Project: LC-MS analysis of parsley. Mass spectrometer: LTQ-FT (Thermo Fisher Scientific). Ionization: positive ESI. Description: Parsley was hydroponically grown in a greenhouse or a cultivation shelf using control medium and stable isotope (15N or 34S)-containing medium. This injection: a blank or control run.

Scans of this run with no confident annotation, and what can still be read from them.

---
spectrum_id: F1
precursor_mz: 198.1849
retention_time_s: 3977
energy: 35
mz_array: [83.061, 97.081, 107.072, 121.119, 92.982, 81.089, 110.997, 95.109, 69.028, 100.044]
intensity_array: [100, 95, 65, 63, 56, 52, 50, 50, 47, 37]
Best ion formula, uncertain: C12H24NO+. Some main peaks are unassigned, so the spectrum may be mixed. The spectrum may be mixed.

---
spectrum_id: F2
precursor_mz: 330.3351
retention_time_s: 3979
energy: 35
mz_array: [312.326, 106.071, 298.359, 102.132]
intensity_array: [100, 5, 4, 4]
Precursor loses H2O to 312.326. Ranked ion formulas (unconfirmed): C20H44NO2+ (39% of fragment height). If right, neutral C20H43NO2, [M+H]+.

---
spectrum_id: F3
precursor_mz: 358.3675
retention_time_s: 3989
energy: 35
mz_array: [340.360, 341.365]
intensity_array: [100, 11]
Best ion formula, uncertain: C22H48NO2+.

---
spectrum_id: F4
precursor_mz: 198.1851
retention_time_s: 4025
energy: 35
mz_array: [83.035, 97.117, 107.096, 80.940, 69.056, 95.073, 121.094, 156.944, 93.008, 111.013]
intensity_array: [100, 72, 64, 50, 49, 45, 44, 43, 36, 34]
Best ion formula, uncertain: C12H24NO+. Some main peaks are unassigned, so the spectrum may be mixed.

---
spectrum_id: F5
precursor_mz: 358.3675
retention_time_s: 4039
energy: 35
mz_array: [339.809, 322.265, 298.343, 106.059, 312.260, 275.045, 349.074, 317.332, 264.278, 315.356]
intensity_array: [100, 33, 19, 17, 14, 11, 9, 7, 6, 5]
Best ion formula, uncertain: C22H48NO2+. A better scan would help confirm this. Some main peaks are unassigned, so the spectrum may be mixed.

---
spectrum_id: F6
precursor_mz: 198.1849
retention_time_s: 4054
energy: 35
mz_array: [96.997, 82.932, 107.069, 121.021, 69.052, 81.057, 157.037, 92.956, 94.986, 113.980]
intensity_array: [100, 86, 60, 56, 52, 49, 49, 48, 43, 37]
Best ion formula, uncertain: C12H24NO+. Some main peaks are unassigned, so the spectrum may be mixed.

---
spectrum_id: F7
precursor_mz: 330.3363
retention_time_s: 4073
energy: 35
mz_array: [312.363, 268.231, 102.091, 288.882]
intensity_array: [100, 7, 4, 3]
Best ion formula, uncertain: C20H44NO2+. Some main peaks are unassigned, so the spectrum may be mixed.

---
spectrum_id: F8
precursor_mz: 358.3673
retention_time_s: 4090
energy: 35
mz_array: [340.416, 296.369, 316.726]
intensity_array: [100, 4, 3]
Best ion formula, uncertain: C22H48NO2+. Some main peaks are unassigned, so the spectrum may be mixed.

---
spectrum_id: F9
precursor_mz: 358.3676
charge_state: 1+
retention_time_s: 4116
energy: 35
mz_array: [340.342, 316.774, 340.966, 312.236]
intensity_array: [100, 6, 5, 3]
Best ion formula, uncertain: C22H48NO2+. Some main peaks are unassigned, so the spectrum may be mixed.

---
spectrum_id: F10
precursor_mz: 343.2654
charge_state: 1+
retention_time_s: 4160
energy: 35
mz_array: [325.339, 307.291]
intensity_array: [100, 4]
Best ion formula, uncertain: C20H39O2S+. A better scan would help confirm this. Some main peaks are unassigned, so the spectrum may be mixed.

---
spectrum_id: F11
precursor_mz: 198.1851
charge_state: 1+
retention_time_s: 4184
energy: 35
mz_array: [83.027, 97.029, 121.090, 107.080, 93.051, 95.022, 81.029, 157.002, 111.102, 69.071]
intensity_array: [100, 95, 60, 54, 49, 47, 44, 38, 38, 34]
Best ion formula, uncertain: C12H24NO+. Some main peaks are unassigned, so the spectrum may be mixed.

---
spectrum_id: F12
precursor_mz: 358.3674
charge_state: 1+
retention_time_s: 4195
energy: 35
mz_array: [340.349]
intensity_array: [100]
Best ion formula, uncertain: C22H48NO2+. Some main peaks are unassigned, so the spectrum may be mixed.

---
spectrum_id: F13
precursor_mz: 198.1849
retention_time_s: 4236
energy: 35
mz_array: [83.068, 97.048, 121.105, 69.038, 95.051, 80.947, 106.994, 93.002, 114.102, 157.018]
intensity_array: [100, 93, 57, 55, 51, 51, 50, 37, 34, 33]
Best ion formula, uncertain: C12H24NO+. Some main peaks are unassigned, so the spectrum may be mixed.

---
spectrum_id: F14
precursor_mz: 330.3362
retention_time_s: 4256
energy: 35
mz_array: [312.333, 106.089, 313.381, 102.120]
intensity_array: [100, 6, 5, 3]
Best ion formula, uncertain: C20H44NO2+. Some main peaks are unassigned, so the spectrum may be mixed.

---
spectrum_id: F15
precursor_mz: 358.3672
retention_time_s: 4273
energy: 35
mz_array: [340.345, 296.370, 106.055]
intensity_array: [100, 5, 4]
Best ion formula, uncertain: C22H48NO2+. Some main peaks are unassigned, so the spectrum may be mixed.

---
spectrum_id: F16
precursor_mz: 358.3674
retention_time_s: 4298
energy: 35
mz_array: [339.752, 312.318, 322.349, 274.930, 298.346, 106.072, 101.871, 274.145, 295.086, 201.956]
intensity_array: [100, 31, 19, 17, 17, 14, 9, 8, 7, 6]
Best ion formula, uncertain: C22H48NO2+. Some main peaks are unassigned, so the spectrum may be mixed.

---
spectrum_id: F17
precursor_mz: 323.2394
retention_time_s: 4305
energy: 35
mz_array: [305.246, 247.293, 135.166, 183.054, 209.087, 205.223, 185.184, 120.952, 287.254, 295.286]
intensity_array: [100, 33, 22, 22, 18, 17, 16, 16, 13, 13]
No confident match or formula.

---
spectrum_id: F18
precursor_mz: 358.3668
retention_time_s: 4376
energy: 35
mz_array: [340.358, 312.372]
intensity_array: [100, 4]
Best ion formula, uncertain: C22H48NO2+. Estimated probability 0.84. The spectrum may be mixed.
Peak assignments: 340.358: C22H46NO+

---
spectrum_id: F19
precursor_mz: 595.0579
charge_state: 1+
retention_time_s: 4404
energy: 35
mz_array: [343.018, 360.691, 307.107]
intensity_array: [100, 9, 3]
Ranked ion formulas (unconfirmed): C16H25N2O18P2+ (75% of fragment height).

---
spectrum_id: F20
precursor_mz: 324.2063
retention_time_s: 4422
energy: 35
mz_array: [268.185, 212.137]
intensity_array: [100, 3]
Best ion formula, uncertain: C20H26N3O+. A better scan would help confirm this.

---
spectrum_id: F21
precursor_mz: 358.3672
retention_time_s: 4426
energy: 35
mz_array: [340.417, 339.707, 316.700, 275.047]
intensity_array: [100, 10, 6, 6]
Best ion formula, uncertain: C22H48NO2+. Some main peaks are unassigned, so the spectrum may be mixed.

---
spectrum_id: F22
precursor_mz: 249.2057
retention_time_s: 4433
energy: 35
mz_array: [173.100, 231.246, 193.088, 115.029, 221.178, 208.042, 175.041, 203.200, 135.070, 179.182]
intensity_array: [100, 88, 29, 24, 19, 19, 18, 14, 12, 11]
No annotation. The spectrum may be mixed.

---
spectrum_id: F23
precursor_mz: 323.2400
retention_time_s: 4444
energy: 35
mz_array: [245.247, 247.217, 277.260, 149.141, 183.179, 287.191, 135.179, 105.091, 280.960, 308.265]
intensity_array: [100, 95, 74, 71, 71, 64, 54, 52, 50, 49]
Small ions: 105.091 C5H13O2+.

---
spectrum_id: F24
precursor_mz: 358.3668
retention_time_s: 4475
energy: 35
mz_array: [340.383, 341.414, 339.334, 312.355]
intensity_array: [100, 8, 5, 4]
Best ion formula, uncertain: C22H48NO2+. A better scan would help confirm this. Some main peaks are unassigned, so the spectrum may be mixed.

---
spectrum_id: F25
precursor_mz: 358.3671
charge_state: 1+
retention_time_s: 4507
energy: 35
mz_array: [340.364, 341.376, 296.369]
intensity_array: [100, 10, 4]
Best ion formula, uncertain: C22H48NO2+. Some main peaks are unassigned, so the spectrum may be mixed.

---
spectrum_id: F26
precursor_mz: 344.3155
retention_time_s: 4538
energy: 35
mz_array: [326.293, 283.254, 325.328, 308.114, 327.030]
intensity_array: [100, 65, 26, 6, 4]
Best ion formula, uncertain: C20H42NO3+. Some main peaks are unassigned, so the spectrum may be mixed. The spectrum may be mixed.

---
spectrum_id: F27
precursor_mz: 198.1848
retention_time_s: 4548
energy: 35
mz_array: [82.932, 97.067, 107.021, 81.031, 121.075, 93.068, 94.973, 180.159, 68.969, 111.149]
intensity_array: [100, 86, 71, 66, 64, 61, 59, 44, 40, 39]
Best ion formula, uncertain: C12H24NO+. Some main peaks are unassigned, so the spectrum may be mixed.

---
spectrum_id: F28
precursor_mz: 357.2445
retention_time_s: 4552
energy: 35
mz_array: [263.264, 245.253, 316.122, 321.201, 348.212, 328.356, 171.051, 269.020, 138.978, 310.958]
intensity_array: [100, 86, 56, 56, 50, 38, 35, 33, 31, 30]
No confident match or formula.

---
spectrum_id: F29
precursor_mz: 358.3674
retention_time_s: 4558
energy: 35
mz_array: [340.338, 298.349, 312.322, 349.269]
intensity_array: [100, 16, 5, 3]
Best ion formula, uncertain: C22H48NO2+. Some main peaks are unassigned, so the spectrum may be mixed.

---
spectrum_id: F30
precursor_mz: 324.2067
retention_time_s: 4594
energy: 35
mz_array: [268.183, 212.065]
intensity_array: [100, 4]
Best ion formula, uncertain: C20H26N3O+. Estimated probability 0.89.
Peak assignments: 268.183: C19H24O+•
